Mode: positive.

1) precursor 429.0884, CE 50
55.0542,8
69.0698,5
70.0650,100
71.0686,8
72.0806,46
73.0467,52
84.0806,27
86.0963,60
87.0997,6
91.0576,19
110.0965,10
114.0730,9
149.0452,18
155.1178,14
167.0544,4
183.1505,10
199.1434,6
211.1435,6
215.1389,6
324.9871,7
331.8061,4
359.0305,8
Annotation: Likely siloxane background ion. This scan alone may not settle the call. Confidence 0.93. The spectrum may be mixed. Eluted at 0.8 min.

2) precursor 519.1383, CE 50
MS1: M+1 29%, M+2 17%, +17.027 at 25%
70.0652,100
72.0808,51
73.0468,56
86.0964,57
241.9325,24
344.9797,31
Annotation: Likely siloxane background ion. This scan alone may not settle the call. Confidence 0.93. Eluted at 0.8 min.

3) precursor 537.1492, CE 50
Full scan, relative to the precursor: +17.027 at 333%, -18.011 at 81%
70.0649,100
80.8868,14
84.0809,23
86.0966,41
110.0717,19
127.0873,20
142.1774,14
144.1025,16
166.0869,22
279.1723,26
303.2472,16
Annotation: Likely siloxane background ion. This scan alone may not settle the call. Confidence 0.93. Eluted at 0.8 min.

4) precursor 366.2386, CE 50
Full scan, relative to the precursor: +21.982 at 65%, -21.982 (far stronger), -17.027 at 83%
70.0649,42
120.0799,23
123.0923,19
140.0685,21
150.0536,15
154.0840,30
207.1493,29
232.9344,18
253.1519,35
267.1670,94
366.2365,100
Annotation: Best ion formula, uncertain: C19H32N3O4+. This ion alone may not settle the call. Eluted at 0.8 min.

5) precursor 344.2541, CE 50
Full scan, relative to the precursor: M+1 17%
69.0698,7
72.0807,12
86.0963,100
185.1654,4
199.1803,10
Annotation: [M+H]+ of C17H33N3O4; a weak lead is Leu-Ile-Val, CCC(C)C(NC(=O)C(N)CC(C)C)C(=O)NC(C(=O)O)C(C)C or something close to it. Confidence 0.52. Eluted at 0.9 min.
Fragment ions: 69.0698 = C5H9+; 72.0807 = C4H10N+; 86.0963 = C5H12N+; 185.1654 = C10H21N2O+; 199.1803 = C11H23N2O+
Ranked candidates for C17H33N3O4 [M+H]+: 0.18 Ile-Ile-Val, CCC(C)C(N)C(=O)NC(C(=O)NC(C(=O)O)C(C)C)C(C)CC; 0.07 Leu-Ile-Val, CCC(C)C(NC(=O)C(N)CC(C)C)C(=O)NC(C(=O)O)C(C)C; 0.07 Ile-Leu-Val, CCC(C)C(N)C(=O)NC(CC(C)C)C(=O)NC(C(=O)O)C(C)C; 0.05 Leu-Leu-Val, CC(C)CC(N)C(=O)NC(CC(C)C)C(=O)NC(C(=O)O)C(C)C; 0.63 other

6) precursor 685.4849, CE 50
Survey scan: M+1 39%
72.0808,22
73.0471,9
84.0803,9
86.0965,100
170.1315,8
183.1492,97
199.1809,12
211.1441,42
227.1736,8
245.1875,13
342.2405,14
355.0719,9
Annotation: Fragments with one fitting formula: 86.0965 C5H12N+, 84.0803 C5H10N+, 72.0808 C4H10N+. Commonly read as 86.0965 (leucine or isoleucine immonium), though other structures fit. Eluted at 0.9 min.

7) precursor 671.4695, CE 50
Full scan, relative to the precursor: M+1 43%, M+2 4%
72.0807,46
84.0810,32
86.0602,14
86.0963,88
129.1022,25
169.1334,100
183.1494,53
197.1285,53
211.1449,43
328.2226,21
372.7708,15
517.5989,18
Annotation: Candidate ion formulas, none certain: C33H63N6O8+, score 0.81. If right, neutral C33H62N6O8, [M+H]+. Under C33H63N6O8+: peaks explained: 328.2226 C16H30N3O4+, 211.1449 C11H19N2O2+, 197.1285 C10H17N2O2+, 183.1494 C10H19N2O+, 169.1334 C9H17N2O+, 129.1022 C6H13N2O+, 86.0963 C5H12N+, 86.0602 C4H8NO+, 84.0810 C5H10N+, 72.0807 C4H10N+. Eluted at 0.9 min.

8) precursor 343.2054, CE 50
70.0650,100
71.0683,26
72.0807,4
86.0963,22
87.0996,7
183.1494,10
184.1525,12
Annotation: C16H28N3O5+; most likely C16H27N3O5 as [M+H]+. No structure assigned. The selected precursor is its M+1 isotope peak. Confidence 0.91. The spectrum may be mixed. Eluted at 0.9 min.

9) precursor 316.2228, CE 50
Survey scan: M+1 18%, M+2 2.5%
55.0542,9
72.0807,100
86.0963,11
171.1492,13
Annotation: [M+H]+ of C15H29N3O4; probably CC(C)C(N)C(=O)NC(C(=O)NC(C(=O)O)C(C)C)C(C)C or a near isomer. Class: Polypeptides. Confidence 0.77. Eluted at 0.9 min.
Fragment ions: 55.0542 = C4H7+; 72.0807 = C4H10N+; 86.0963 = C5H12N+; 171.1492 = C9H19N2O+
Ranked candidates for C15H29N3O4 [M+H]+: 0.77 CC(C)C(N)C(=O)NC(C(=O)NC(C(=O)O)C(C)C)C(C)C; 0.23 other

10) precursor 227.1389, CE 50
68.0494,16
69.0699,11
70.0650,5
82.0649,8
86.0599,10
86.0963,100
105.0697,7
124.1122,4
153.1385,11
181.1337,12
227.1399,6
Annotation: C11H19N2O3+; most likely C11H18N2O3 as [M+H]+. No structure assigned. Class: Carboxylic acids and derivatives. Confidence 0.89. The spectrum may be mixed. Eluted at 0.9 min.
Fragment ions: 68.0494 = C4H6N+; 69.0699 = C5H9+; 70.0650 = C4H8N+; 82.0649 = C5H8N+; 86.0599 = C4H8NO+; 86.0963 = C5H12N+; 105.0697 = C8H9+; 124.1122 = C8H14N+; 153.1385 = C9H17N2+ (C2H2O3 lost); 181.1337 = C10H17N2O+ (CH2O2 lost); 227.1399 = precursor
Ranked candidates for C11H18N2O3 [M+H]+: 0.06 CC(C)CC1NC(=O)C2C(O)CCN2C1=O; 0.06 CCC(C)C1NC(=O)C2C(O)CCN2C1=O; 0.05 CC(C)CC1N=C(O)C2CCC(O)N2C1=O; 0.04 Staphyloamide A, CCC(C)C1NC(=O)C2(O)CCCN2C1=O; 0.79 other

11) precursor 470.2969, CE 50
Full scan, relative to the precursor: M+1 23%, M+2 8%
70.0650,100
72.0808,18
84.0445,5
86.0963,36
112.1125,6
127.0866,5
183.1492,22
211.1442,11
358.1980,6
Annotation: Best ion formula, uncertain: C22H40N5O6+. Confidence 0.53. Eluted at 0.9 min.
Fragment ions: 70.0650 = C4H8N+; 72.0808 = C4H10N+; 84.0445 = C4H6NO+; 86.0963 = C5H12N+; 112.1125 = C7H14N+; 127.0866 = C6H11N2O+; 183.1492 = C10H19N2O+; 211.1442 = C11H19N2O2+; 358.1980 = C16H28N3O6+

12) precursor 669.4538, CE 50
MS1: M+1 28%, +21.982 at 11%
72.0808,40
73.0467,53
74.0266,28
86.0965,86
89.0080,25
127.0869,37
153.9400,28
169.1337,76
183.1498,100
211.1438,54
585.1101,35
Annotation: Best ion formula, uncertain: C33H61N6O8+. Confidence 0.72. Eluted at 0.9 min.
Fragment ions: 72.0808 = C4H10N+; 86.0965 = C5H12N+; 127.0869 = C6H11N2O+; 169.1337 = C9H17N2O+; 183.1498 = C10H19N2O+; 211.1438 = C11H19N2O2+

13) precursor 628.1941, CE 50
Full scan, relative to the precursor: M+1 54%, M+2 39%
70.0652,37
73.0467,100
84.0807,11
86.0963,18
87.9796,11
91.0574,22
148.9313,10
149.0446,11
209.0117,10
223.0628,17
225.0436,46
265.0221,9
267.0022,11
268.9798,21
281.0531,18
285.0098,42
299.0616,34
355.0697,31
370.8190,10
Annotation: Fragments with one fitting formula: 149.0446 C5H9O5+, 86.0963 C5H12N+, 84.0807 C5H10N+, 70.0652 C4H8N+. Commonly read as 86.0963 (leucine or isoleucine immonium), 70.0652 (proline immonium), though other structures fit. Eluted at 0.9 min.

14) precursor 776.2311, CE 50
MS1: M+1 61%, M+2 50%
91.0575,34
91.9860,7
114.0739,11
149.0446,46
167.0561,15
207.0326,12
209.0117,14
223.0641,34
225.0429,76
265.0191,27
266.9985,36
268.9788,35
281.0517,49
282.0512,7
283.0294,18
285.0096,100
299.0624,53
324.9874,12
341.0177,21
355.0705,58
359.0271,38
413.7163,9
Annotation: Fragments with one fitting formula: 167.0561 C6H7N4O2+, 149.0446 C5H9O5+. Eluted at 0.9 min.

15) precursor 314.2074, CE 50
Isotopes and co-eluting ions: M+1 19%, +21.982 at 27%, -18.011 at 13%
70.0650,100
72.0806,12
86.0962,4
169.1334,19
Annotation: [M+H]+ of C15H27N3O4; a weak lead is Pro-Val-Val, CC(C)C(NC(=O)C(NC(=O)C1CCCN1)C(C)C)C(=O)O or something close to it. Confidence 0.67. Eluted at 0.9 min.
Fragment ions: 70.0650 = C4H8N+; 72.0806 = C4H10N+; 86.0962 = C5H12N+; 169.1334 = C9H17N2O+
Ranked candidates for C15H27N3O4 [M+H]+: 0.67 Pro-Val-Val, CC(C)C(NC(=O)C(NC(=O)C1CCCN1)C(C)C)C(=O)O; 0.33 other

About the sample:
Instrument: Thermo Orbitrap Exploris 240
This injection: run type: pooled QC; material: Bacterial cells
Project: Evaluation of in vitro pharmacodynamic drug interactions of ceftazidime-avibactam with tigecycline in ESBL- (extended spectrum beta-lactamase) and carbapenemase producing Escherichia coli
